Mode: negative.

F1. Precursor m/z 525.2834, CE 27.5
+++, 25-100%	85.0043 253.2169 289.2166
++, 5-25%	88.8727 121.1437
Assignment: No annotation.

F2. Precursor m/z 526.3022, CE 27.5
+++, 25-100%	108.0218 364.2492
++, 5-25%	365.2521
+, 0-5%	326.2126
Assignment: Best ion formula, uncertain: C27H44NO9-. Estimated probability 0.79.
Peaks: 108.0218: C6H4O2-•; 364.2492: C21H34NO4-

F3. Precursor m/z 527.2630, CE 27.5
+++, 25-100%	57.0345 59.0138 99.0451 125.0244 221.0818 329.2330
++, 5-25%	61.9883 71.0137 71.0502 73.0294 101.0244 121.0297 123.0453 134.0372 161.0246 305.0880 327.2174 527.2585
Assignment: Candidate ion formulas, none certain: C23H44O11P- 0.82. If right, neutral C23H45O11P, [M-H]-. Under C23H44O11P-: fragments: 329.2330 C18H33O5-, 327.2174 C18H31O5-, 221.0818 C12H13O4-, 161.0246 C9H5O3-, 125.0244 C6H5O3-, 123.0453 C7H7O2-, 121.0297 C7H5O2-, 101.0244 C4H5O3-, 99.0451 C5H7O2-, 73.0294 C3H5O2-, 71.0502 C4H7O-, 71.0137 C3H3O2-, 59.0138 C2H3O2-, 57.0345 C3H5O-.

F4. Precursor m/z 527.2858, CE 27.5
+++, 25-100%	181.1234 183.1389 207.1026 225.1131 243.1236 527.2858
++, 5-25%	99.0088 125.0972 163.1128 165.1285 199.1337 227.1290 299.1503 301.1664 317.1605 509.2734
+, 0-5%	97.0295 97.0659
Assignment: Best ion formula, uncertain: C27H43O10-.
Peaks: 97.0295: C5H5O2-; 97.0659: C6H9O-; 99.0088: C4H3O3-; 125.0972: C8H13O-; 163.1128: C11H15O-; 165.1285: C11H17O-; 181.1234: C11H17O2-; 183.1389: C11H19O2-; 199.1337: C11H19O3-; 207.1026: C12H15O3-; 225.1131: C12H17O4-; 227.1290: C12H19O4-; 243.1236: C12H19O5-; 299.1503: C15H23O6-; 301.1664: C15H25O6-; 317.1605: C15H25O7-; 527.2858: precursor

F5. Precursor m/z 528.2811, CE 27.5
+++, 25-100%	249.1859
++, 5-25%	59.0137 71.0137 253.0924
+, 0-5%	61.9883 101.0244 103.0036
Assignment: Candidate ion formulas, none certain: C26H42NO10- 0.88. If right, neutral C26H43NO10, [M-H]-. Under C26H42NO10-: main product ions: 253.0924 C9H17O8-, 249.1859 C16H25O2-, 71.0137 C3H3O2-, 59.0137 C2H3O2-.

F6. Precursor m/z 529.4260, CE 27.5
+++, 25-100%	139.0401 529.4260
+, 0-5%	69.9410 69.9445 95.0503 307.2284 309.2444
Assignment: Best ion formula, uncertain: C34H57O4-. Estimated probability 0.72.
Peaks: 95.0503: C6H7O-; 139.0401: C7H7O3-; 307.2284: C19H31O3-; 529.4260: precursor

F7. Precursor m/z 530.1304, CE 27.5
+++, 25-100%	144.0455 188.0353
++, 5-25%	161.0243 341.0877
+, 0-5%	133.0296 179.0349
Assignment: Best ion formula, uncertain: C25H24NO12-. Estimated probability 0.61.
Peaks: 133.0296: C8H5O2-; 144.0455: C9H6NO-; 161.0243: C9H5O3-; 179.0349: C9H7O4-; 188.0353: C10H6NO3-; 341.0877: C15H17O9-

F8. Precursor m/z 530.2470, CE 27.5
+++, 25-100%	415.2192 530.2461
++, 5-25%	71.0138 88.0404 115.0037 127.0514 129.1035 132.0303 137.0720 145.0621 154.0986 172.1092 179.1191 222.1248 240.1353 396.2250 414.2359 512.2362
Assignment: Likely formula C22H37N5O10 ([M-H]-, ion C22H36N5O10-). Estimated probability 0.71.
Peaks: 71.0138: C3H3O2-; 88.0404: C3H6NO2-; 115.0037: C4H3O4-; 127.0514: C5H7N2O2-; 129.1035: C6H13N2O-; 132.0303: C4H6NO4-; 137.0720: C7H9N2O-; 145.0621: C5H9N2O3-; 154.0986: C7H12N3O-; 172.1092: C7H14N3O2-; 179.1191: C10H15N2O-; 222.1248: C11H16N3O2-; 240.1353: C11H18N3O3-; 415.2192: C18H31N4O7-; 512.2362: C22H34N5O9-; 530.2461: precursor

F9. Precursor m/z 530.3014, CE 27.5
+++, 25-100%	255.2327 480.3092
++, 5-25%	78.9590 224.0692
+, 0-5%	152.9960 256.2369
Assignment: Probably LPC 16:0, C24H50NO7P, as [M+Cl]-. Estimated probability 0.85.
Peaks: 255.2327: C16H31O2-

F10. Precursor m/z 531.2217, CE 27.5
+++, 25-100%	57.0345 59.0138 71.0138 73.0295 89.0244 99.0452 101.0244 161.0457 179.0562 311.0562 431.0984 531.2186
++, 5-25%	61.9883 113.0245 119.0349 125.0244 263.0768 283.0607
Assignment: Small ions: 161.0457 C6H9O5-, 125.0244 C6H5O3-, 113.0245 C5H5O3-, 101.0244 C4H5O3-, 99.0452 C5H7O2-, 89.0244 C3H5O3-, 73.0295 C3H5O2-, 71.0138 C3H3O2-, 59.0138 C2H3O2-, 57.0345 C3H5O-. Commonly read as 161.0457 (hexose fragment), 113.0245 (hexuronic acid or hexose fragment), 89.0244 (lactate), though other structures fit.

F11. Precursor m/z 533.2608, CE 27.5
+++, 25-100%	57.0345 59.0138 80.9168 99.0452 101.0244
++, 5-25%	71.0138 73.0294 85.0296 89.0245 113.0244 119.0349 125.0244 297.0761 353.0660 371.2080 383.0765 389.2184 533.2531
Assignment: Likely formula C25H42O12 ([M-H]-, ion C25H41O12-). Estimated probability 0.95.
Peaks: 57.0345: C3H5O-; 59.0138: C2H3O2-; 71.0138: C3H3O2-; 73.0294: C3H5O2-; 85.0296: C4H5O2-; 89.0245: C3H5O3-; 99.0452: C5H7O2-; 101.0244: C4H5O3-; 113.0244: C5H5O3-; 119.0349: C4H7O4-; 125.0244: C6H5O3-; 371.2080: C19H31O7-; 389.2184: C19H33O8-

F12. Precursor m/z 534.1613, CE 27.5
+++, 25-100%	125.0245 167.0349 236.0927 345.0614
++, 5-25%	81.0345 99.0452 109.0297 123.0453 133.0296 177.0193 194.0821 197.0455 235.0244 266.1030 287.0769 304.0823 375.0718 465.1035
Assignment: Best ion formula, uncertain: C25H28NO12-. Estimated probability 0.83.
Peaks: 81.0345: C5H5O-; 99.0452: C5H7O2-; 109.0297: C6H5O2-; 123.0453: C7H7O2-; 125.0245: C6H5O3-; 133.0296: C8H5O2-; 167.0349: C8H7O4-; 177.0193: C9H5O4-; 194.0821: C10H12NO3-; 197.0455: C9H9O5-; 235.0244: C11H7O6-; 236.0927: C12H14NO4-; 266.1030: C13H16NO5-; 287.0769: C12H15O8-; 304.0823: C15H14NO6-; 345.0614: C17H13O8-; 375.0718: C18H15O9-; 465.1035: C21H21O12-

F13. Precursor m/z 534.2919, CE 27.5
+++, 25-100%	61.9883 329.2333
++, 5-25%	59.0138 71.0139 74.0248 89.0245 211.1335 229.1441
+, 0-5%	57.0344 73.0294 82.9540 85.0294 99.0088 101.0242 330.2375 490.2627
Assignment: Best ion formula, uncertain: C25H44NO11-. Estimated probability 0.75.
Peaks: 57.0344: C3H5O-; 59.0138: C2H3O2-; 71.0139: C3H3O2-; 74.0248: C2H4NO2-; 89.0245: C3H5O3-; 101.0242: C4H5O3-; 211.1335: C12H19O3-; 229.1441: C12H21O4-; 329.2333: C18H33O5-

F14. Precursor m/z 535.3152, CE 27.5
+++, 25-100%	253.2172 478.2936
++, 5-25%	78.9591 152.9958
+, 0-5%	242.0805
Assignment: Candidate ion formulas, none certain: C25H48N2O8P- 0.11.

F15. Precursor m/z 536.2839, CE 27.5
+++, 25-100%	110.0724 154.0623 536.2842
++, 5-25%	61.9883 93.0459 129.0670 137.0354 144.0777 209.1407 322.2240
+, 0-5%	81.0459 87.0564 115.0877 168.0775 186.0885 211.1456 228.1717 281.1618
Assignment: Best ion formula, uncertain: C24H38N7O7-. Estimated probability 0.61.
Peaks: 81.0459: C4H5N2-; 87.0564: C3H7N2O-; 93.0459: C5H5N2-; 110.0724: C5H8N3-; 115.0877: C5H11N2O-; 129.0670: C5H9N2O2-; 137.0354: C6H5N2O2-; 144.0777: C5H10N3O2-; 154.0623: C6H8N3O2-; 168.0775: C7H10N3O2-; 186.0885: C7H12N3O3-; 209.1407: C10H17N4O-; 211.1456: C11H19N2O2-; 228.1717: C11H22N3O2-; 322.2240: C15H32NO6-; 536.2842: precursor

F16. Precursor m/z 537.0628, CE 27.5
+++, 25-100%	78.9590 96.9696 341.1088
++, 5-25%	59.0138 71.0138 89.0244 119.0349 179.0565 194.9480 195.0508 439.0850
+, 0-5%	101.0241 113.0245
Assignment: Reads as inorganic or metal-containing ion. Estimated probability 0.80.

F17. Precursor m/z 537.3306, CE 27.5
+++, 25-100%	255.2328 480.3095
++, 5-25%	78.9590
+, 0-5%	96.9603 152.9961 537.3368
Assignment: Likely formula C25H51N2O8P ([M-H]-, ion C25H50N2O8P-). Class: Glycerophospholipids. Estimated probability 0.83.
Peaks: 78.9590: O3P-; 255.2328: C16H31O2-; 480.3095: C23H47NO7P-; 537.3368: precursor
Possible structures for C25H51N2O8P [M-H]- (probability): CCCCCCCCCCCCCCCC(=O)OCC(COP(=O)(O)OCCN(C)C)OC(=O)NC (in silico): 0.15; none of these: 0.85

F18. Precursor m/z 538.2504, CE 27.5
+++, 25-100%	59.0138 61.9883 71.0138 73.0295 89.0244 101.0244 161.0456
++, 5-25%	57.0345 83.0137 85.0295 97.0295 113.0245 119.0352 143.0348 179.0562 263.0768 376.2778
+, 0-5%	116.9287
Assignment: Best ion formula, uncertain: C23H40NO13-. Estimated probability 0.83.
Peaks: 57.0345: C3H5O-; 59.0138: C2H3O2-; 71.0138: C3H3O2-; 73.0295: C3H5O2-; 83.0137: C4H3O2-; 85.0295: C4H5O2-; 89.0244: C3H5O3-; 97.0295: C5H5O2-; 101.0244: C4H5O3-; 113.0245: C5H5O3-; 119.0352: C4H7O4-; 143.0348: C6H7O4-; 161.0456: C6H9O5-; 179.0562: C6H11O6-; 263.0768: C10H15O8-

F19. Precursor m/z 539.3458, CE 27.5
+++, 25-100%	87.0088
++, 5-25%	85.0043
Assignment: Small ions: 87.0088 C3H3O3-. Candidate ion formulas, none certain: C27H47N4O7- 0.11.

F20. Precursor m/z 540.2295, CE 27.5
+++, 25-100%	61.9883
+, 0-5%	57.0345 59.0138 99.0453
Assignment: Candidate ion formulas, none certain: C22H38NO14- 0.87; C35H30N3O3- 0.11.

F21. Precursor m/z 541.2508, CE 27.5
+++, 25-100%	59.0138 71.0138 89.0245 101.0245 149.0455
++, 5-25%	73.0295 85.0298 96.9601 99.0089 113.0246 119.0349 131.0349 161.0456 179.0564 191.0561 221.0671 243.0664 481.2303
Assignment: Likely formula C21H38O12 ([M+CH3COO]-, ion C23H41O14-). Estimated probability 0.86.
Peaks: 59.0138: C2H3O2-; 71.0138: C3H3O2-; 73.0295: C3H5O2-; 85.0298: C4H5O2-; 89.0245: C3H5O3-; 99.0089: C4H3O3-; 101.0245: C4H5O3-; 113.0246: C5H5O3-; 119.0349: C4H7O4-; 131.0349: C5H7O4-; 149.0455: C5H9O5-; 161.0456: C6H9O5-; 179.0564: C6H11O6-; 191.0561: C7H11O6-; 221.0671: C8H13O7-; 243.0664: C14H11O4-; 481.2303: C21H37O12-

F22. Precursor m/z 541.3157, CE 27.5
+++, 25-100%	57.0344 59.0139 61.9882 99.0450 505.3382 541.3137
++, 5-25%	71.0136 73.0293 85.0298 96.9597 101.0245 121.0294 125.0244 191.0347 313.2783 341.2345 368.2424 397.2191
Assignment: Precursor loses HCl to 505.3382. Small ions: 125.0244 C6H5O3-, 101.0245 C4H5O3-, 99.0450 C5H7O2-, 85.0298 C4H5O2-, 73.0293 C3H5O2-, 71.0136 C3H3O2-, 59.0139 C2H3O2-, 57.0344 C3H5O-.

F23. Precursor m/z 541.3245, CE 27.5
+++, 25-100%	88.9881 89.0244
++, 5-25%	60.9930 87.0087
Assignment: Small ions: 89.0244 C3H5O3-, 87.0087 C3H3O3-. Commonly read as 89.0244 (lactate), though other structures fit.

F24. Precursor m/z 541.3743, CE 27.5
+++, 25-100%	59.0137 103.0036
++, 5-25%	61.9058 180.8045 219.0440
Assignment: Best ion formula, uncertain: C30H53O8-. Estimated probability 0.62.
Peaks: 59.0137: C2H3O2-; 103.0036: C3H3O4-

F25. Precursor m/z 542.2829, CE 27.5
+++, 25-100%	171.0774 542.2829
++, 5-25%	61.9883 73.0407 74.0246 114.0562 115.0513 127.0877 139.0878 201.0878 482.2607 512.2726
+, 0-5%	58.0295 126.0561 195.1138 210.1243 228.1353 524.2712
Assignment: Best ion formula, uncertain: C24H40N5O9-. Estimated probability 0.57.
Peaks: 58.0295: C2H4NO-; 73.0407: C2H5N2O-; 74.0246: C2H4NO2-; 114.0562: C5H8NO2-; 115.0513: C4H7N2O2-; 126.0561: C6H8NO2-; 127.0877: C6H11N2O-; 139.0878: C7H11N2O-; 171.0774: C7H11N2O3-; 195.1138: C10H15N2O2-; 201.0878: C8H13N2O4-; 210.1243: C10H16N3O2-; 228.1353: C10H18N3O3-; 512.2726: C23H38N5O8-; 542.2829: precursor

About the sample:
Study organism: Pinellia ternata
Mass spectrometer: Q Exactive
Title: Reference metabolome of Pinellia ternata, several tissues, redundant spectra removed
